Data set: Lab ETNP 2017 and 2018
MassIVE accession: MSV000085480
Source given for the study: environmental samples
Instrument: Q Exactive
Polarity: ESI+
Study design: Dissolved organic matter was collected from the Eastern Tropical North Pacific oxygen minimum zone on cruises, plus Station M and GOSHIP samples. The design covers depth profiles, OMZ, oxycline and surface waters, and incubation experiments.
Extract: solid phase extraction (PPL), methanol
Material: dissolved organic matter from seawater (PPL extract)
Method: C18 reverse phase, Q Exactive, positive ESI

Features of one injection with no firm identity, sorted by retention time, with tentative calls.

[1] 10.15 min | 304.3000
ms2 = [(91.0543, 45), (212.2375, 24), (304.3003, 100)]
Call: Fragments: 212.2375 C14H30N+, 91.0543 C7H7+. [M]+ of C21H38N: Benzododecinium, CCCCCCCCCCCC[N+](C)(C)Cc1ccccc1, or an isomer much like it. Likely class: Benzene and substituted derivatives. (p = 0.97).
Chance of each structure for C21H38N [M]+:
  Benzododecinium, CCCCCCCCCCCC[N+](C)(C)Cc1ccccc1: 97%
  something else: 3%

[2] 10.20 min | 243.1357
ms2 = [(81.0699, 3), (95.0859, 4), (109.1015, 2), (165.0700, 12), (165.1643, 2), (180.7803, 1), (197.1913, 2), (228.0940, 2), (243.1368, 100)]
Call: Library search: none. No formula scored well. Fragments with one fitting formula: 109.1015 C8H13+, 95.0859 C7H11+, 81.0699 C6H9+.

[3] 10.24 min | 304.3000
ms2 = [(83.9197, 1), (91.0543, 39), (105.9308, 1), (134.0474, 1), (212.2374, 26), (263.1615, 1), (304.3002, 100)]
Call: Assigned ions: 212.2374 C14H30N+, 91.0543 C7H7+. Ion C21H38N+, likely [M]+ of C21H38N; structure open. (p = 0.83).
Chance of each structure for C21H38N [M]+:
  Benzododecinium, CCCCCCCCCCCC[N+](C)(C)Cc1ccccc1: 30%
  benzyl-dodecan-2-yl-dimethylazanium, CCCCCCCCCCC(C)[N+](C)(C)Cc1ccccc1: 5%
  something else: 65%

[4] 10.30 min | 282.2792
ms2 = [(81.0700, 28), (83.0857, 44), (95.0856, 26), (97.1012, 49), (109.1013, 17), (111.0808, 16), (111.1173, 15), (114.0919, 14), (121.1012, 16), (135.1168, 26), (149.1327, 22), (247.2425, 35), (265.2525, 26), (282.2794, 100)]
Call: Main product ions: 247.2425 C18H31+, 97.1012 C7H13+, 83.0857 C6H11+. Tentatively the lipid FA 18:1 amide (C18H35NO, [M+H]+). (p = 0.52)

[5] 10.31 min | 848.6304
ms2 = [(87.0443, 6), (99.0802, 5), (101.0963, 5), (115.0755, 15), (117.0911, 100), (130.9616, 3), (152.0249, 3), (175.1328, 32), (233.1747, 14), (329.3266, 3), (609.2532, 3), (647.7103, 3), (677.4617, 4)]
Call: Fragments: 233.1747 C12H25O4+, 175.1328 C9H19O3+, 117.0911 C6H13O2+, 115.0755 C6H11O2+. Likely CC(O)COC(C)COC(C)COC(C)COC(C)COC(C)COC(C)COC(C)COC(C)COC(C)COC(C)COC(C)COC(C)COC(C)CO (C42H86O15, [M+NH4]+). (p = 0.77).
Chance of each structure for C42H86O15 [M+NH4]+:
  CC(O)COC(C)COC(C)COC(C)COC(C)COC(C)COC(C)COC(C)COC(C)COC(C)COC(C)COC(C)COC(C)COC(C)CO: 77%
  something else: 23%

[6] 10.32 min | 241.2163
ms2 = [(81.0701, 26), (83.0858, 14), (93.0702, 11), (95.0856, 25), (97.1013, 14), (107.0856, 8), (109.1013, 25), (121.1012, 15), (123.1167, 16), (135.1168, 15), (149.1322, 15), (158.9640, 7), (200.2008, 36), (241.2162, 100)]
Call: Peaks explained: 109.1013 C8H13+, 81.0701 C6H9+. Ion C15H29O2+, likely [M+H]+ of C15H28O2; structure open. (p = 0.87)

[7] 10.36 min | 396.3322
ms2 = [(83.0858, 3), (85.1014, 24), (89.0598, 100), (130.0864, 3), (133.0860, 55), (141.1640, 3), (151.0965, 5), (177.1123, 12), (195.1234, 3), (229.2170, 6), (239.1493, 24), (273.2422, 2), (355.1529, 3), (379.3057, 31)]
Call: Fragment formulas: 379.3057 C20H43O6+, 239.1493 C10H23O6+, 133.0860 C6H13O3+, 89.0598 C4H9O2+. [M+NH4]+ of C20H42O6; a weak lead is 2-[2-[2-[2-(2-decoxyethoxy)ethoxy]ethoxy]ethoxy]ethanol, CCCCCCCCCCOCCOCCOCCOCCOCCO or something close to it. (p = 0.51).
Chance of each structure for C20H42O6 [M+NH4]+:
  2-[2-[2-[2-(2-decoxyethoxy)ethoxy]ethoxy]ethoxy]ethanol, CCCCCCCCCCOCCOCCOCCOCCOCCO: 51%
  CCCCC(C)CCCCOCCOCCOCCOCCOCCO: 6%
  CCCCCCC(C)CCOCCOCCOCCOCCOCCO: 5%
  CC(C)CCCCCCCOCCOCCOCCOCCOCCO: 4%
  CCCCCC(C)CCCOCCOCCOCCOCCOCCO: 4%
  something else: 30%

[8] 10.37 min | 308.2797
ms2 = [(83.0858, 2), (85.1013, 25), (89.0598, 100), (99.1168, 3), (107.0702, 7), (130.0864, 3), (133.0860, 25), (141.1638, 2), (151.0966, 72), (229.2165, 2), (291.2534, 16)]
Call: Main product ions: 291.2534 C16H35O4+, 151.0966 C6H15O4+, 107.0702 C4H11O3+, 85.1013 C6H13+. [M+NH4]+ of C16H34O4; a weak lead is 2-[2-(2-decoxyethoxy)ethoxy]ethanol, CCCCCCCCCCOCCOCCOCCO or something close to it. Likely class: Organooxygen compounds. (p = 0.56).
Chance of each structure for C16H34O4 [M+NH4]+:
  2-[2-(2-decoxyethoxy)ethoxy]ethanol, CCCCCCCCCCOCCOCCOCCO: 56%
  2-[2-[2-(8-methylnonoxy)ethoxy]ethoxy]ethanol, CC(C)CCCCCCCOCCOCCOCCO: 11%
  something else: 33%

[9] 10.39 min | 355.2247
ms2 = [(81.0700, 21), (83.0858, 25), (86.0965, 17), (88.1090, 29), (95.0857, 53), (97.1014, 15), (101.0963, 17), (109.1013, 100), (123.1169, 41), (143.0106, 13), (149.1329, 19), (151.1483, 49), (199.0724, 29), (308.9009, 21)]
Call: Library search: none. No formula scored well. Fragments with one fitting formula: 151.1483 C11H19+, 109.1013 C8H13+, 95.0857 C7H11+.

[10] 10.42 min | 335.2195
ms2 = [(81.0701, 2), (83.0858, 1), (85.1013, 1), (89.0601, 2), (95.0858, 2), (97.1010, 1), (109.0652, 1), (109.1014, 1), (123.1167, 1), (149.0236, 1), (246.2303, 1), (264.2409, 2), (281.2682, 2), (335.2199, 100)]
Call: Ion C18H32NaO4+, likely [M+Na]+ of C18H32O4; structure open. A better scan would help confirm this. (p = 0.85)

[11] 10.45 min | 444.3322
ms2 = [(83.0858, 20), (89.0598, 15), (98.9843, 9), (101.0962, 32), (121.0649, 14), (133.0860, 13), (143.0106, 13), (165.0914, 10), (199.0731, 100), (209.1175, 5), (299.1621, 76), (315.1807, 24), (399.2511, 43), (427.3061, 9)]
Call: Assigned ions: 427.3061 C24H43O6+, 315.1807 C16H27O6+, 165.0914 C10H13O2+, 121.0649 C8H9O+, 101.0962 C6H13O+, 83.0858 C6H11+. Ion C24H46NO6+, likely [M+NH4]+ of C24H42O6; structure open. Some main peaks are unassigned, so the spectrum may be mixed.

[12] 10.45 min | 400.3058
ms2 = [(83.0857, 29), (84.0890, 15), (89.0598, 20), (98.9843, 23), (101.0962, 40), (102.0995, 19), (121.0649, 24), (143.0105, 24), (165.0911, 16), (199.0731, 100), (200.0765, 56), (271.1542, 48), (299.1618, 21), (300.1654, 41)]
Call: Peaks explained: 271.1542 C14H23O5+, 165.0911 C10H13O2+, 121.0649 C8H9O+, 101.0962 C6H13O+, 83.0857 C6H11+. Ion C22H42NO5+, likely [M+NH4]+ of C22H38O5; structure open. Some main peaks are unassigned, so the spectrum may be mixed.

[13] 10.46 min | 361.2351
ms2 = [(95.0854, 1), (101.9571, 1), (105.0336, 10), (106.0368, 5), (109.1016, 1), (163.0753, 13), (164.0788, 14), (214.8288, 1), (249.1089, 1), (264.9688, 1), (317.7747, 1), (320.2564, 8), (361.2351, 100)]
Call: Assigned ions: 163.0753 C10H11O2+, 105.0336 C7H5O+. Best ion formula, uncertain: C20H34NaO4+.

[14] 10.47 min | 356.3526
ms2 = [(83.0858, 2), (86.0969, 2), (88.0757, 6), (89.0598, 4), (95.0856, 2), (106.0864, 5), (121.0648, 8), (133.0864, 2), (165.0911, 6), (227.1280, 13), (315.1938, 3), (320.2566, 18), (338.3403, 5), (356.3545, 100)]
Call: Best ion formula, uncertain: C22H46NO2+. This ion alone may not settle the call.

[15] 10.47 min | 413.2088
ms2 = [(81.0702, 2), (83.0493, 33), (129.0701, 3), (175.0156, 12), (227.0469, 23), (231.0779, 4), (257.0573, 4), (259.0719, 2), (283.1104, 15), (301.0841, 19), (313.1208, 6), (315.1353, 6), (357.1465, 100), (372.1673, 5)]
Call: Fragments: 357.1465 C17H26O6P+, 227.0469 C10H12O4P+, 83.0493 C5H7O+. Best ion formula, uncertain: C21H34O6P+. (p = 0.53)

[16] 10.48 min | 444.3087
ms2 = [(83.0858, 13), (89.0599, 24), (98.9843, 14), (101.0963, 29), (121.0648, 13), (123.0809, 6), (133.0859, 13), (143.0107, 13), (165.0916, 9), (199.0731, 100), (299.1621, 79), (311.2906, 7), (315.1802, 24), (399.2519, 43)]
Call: Assigned ions: 399.2519 C18H40O7P+, 299.1621 C12H28O6P+, 199.0731 C6H16O5P+, 101.0963 C6H13O+. Best ion formula, uncertain: C20H47NO7P+. (p = 0.85)

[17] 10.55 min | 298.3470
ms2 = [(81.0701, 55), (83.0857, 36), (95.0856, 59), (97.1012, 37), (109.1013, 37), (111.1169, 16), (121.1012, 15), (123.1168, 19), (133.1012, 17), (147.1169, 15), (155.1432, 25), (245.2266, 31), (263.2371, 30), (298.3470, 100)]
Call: Fragments: 111.1169 C8H15+, 97.1012 C7H13+, 83.0857 C6H11+. Best ion formula, uncertain: C20H44N+.

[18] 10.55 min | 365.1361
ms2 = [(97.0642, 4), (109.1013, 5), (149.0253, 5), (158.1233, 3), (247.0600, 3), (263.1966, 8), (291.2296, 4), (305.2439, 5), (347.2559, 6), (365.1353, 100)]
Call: Best ion formula, uncertain: C20H22NaO5+. A better scan would help confirm this.

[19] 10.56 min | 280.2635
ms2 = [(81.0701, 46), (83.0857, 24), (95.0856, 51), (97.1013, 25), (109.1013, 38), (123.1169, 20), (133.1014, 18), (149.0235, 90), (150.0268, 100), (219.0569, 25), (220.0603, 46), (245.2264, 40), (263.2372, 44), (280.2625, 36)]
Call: Best ion formula, uncertain: C18H34NO+. (p = 0.54)

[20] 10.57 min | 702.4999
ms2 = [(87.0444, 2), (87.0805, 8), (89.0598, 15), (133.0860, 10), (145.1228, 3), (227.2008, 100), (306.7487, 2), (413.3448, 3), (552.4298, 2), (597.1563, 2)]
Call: Peaks explained: 227.2008 C14H27O2+, 133.0860 C6H13O3+, 89.0598 C4H9O2+, 87.0805 C5H11O+. [M+NH4]+ of C34H68O13; a weak lead is CCCCCCCCCCCC(=O)OCCOCCOCCOCCOCCOCCOCCOCCOCCOCCOCCO or something close to it. (p = 0.51).
Chance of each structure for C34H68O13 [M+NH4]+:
  CCCCCCCCCCCC(=O)OCCOCCOCCOCCOCCOCCOCCOCCOCCOCCOCCO: 41%
  something else: 59%

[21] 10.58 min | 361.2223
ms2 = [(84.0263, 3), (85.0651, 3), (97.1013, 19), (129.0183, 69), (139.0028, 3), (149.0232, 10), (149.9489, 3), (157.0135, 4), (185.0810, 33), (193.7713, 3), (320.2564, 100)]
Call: Fragment formulas: 185.0810 C9H13O4+, 157.0135 C6H5O5+, 149.0232 C8H5O3+, 129.0183 C5H5O4+, 97.1013 C7H13+. Ion formula C18H33O7+; adduct and structure open. (p = 1.00)

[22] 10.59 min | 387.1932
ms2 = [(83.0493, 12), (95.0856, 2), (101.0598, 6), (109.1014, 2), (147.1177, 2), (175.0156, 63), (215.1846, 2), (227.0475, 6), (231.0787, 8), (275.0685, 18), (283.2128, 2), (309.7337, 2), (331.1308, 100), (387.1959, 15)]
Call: Best ion formula, uncertain: C21H27N2O5+. A better scan would help confirm this.

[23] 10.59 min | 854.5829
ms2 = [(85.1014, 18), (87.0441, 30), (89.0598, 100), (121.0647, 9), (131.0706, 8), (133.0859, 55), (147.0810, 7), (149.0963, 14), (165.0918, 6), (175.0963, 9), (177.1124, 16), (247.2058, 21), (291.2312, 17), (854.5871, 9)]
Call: Main product ions: 247.2058 C17H27O+, 133.0859 C6H13O3+, 89.0598 C4H9O2+, 87.0441 C4H7O2+. [M+NH4]+ of C43H80O15; a weak lead is CCCCCCCCCc1ccc(OCCOCCOCCOCCOCCOCCOCCOCCOCCOCCOCCOCCOCCOCCO)cc1 or something close to it. (p = 0.52).
Chance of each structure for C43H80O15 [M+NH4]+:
  CCCCCCCCCc1ccc(OCCOCCOCCOCCOCCOCCOCCOCCOCCOCCOCCOCCOCCOCCO)cc1: 33%
  CCC(C)CCC(CC)c1ccc(OCCOCCOCCOCCOCCOCCOCCOCCOCCOCCOCCOCCOCCOCCO)cc1: 6%
  CCCCCCC(C)(C)c1ccc(OCCOCCOCCOCCOCCOCCOCCOCCOCCOCCOCCOCCOCCOCCO)cc1: 4%
  something else: 57%

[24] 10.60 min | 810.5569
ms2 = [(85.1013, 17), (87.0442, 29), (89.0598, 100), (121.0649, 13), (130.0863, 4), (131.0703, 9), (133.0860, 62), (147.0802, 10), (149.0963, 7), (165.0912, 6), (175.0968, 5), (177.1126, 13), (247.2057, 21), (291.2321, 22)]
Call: Fragments: 133.0860 C6H13O3+, 89.0598 C4H9O2+. [M+NH4]+ of C41H76O14; a weak lead is CCCCCCCCCc1ccc(OCCOCCOCCOCCOCCOCCOCCOCCOCCOCCOCCOCCOCCO)cc1 or something close to it. (p = 0.52).
Chance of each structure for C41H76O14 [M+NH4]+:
  CCCCCCCCCc1ccc(OCCOCCOCCOCCOCCOCCOCCOCCOCCOCCOCCOCCOCCO)cc1: 23%
  CCCCCCC(C)(C)c1ccc(OCCOCCOCCOCCOCCOCCOCCOCCOCCOCCOCCOCCOCCO)cc1: 5%
  CCC(C)CCC(CC)c1ccc(OCCOCCOCCOCCOCCOCCOCCOCCOCCOCCOCCOCCOCCO)cc1: 5%
  CCCCCC(C)(CC)c1ccc(OCCOCCOCCOCCOCCOCCOCCOCCOCCOCCOCCOCCOCCO)cc1: 3%
  something else: 64%

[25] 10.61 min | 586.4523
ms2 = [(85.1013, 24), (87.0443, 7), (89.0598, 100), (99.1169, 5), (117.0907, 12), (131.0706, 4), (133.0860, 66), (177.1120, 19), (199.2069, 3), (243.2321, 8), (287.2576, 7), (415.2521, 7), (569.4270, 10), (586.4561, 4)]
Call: Fragment formulas: 177.1120 C8H17O4+, 133.0860 C6H13O3+, 89.0598 C4H9O2+, 85.1013 C6H13+. [M+NH4]+ of C29H60O10; probably CCCCCCCCCCCOCCOCCOCCOCCOCCOCCOCCOCCOCCO or a near isomer. Likely class: Organooxygen compounds. (p = 0.70).
Chance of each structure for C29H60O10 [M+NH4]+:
  CCCCCCCCCCCOCCOCCOCCOCCOCCOCCOCCOCCOCCO: 70%
  something else: 30%

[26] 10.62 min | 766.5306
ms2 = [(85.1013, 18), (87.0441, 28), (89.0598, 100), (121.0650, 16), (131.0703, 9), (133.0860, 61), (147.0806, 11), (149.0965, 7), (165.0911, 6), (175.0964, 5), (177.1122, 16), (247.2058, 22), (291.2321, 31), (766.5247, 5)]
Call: Main product ions: 291.2321 C19H31O2+, 247.2058 C17H27O+, 133.0860 C6H13O3+, 89.0598 C4H9O2+, 87.0441 C4H7O2+, 85.1013 C6H13+. [M+NH4]+ of C39H72O13; a weak lead is CCCCCCCCCc1ccc(OCCOCCOCCOCCOCCOCCOCCOCCOCCOCCOCCOCCO)cc1 or something close to it. (p = 0.52).
Chance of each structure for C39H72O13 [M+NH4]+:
  CCCCCCCCCc1ccc(OCCOCCOCCOCCOCCOCCOCCOCCOCCOCCOCCOCCO)cc1: 33%
  CCCCCCC(C)(C)c1ccc(OCCOCCOCCOCCOCCOCCOCCOCCOCCOCCOCCOCCO)cc1: 4%
  something else: 63%

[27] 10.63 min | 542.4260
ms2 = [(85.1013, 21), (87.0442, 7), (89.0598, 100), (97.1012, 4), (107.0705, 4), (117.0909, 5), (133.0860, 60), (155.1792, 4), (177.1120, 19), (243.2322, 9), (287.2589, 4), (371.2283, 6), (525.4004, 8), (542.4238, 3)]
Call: Assigned ions: 133.0860 C6H13O3+, 89.0598 C4H9O2+. [M+NH4]+ of C27H56O9; a weak lead is CCCCCCCCCCCOCCOCCOCCOCCOCCOCCOCCOCCO or something close to it. Likely class: Organooxygen compounds. (p = 0.52).
Chance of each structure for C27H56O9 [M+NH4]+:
  CCCCCCCCCCCOCCOCCOCCOCCOCCOCCOCCOCCO: 52%
  something else: 48%

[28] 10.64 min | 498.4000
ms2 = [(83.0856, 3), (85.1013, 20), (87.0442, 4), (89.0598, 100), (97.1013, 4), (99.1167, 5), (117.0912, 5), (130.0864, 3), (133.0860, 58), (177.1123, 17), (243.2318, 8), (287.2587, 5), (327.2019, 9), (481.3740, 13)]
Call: Fragment formulas: 133.0860 C6H13O3+, 89.0598 C4H9O2+, 85.1013 C6H13+. [M+NH4]+ of C25H52O8; a weak lead is CCCCCCCCCCCOCCOCCOCCOCCOCCOCCOCCO or something close to it. (p = 0.56).
Chance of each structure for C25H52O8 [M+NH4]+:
  CCCCCCCCCCCOCCOCCOCCOCCOCCOCCOCCO: 56%
  something else: 44%

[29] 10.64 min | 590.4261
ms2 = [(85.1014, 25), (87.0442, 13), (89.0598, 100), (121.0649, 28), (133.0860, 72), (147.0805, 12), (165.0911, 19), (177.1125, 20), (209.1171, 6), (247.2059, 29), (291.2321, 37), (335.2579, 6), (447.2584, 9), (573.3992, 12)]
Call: Assigned ions: 291.2321 C19H31O2+, 247.2059 C17H27O+, 165.0911 C10H13O2+, 121.0649 C8H9O+, 87.0442 C4H7O2+, 85.1014 C6H13+. [M+NH4]+ of C31H56O9; a weak lead is CCCCCCCCCc1ccc(OCCOCCOCCOCCOCCOCCOCCOCCO)cc1 or something close to it. (p = 0.52).
Chance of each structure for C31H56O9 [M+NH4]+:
  CCCCCCCCCc1ccc(OCCOCCOCCOCCOCCOCCOCCOCCO)cc1: 30%
  CCCCCCC(C)(C)c1ccc(OCCOCCOCCOCCOCCOCCOCCOCCO)cc1: 20%
  something else: 50%
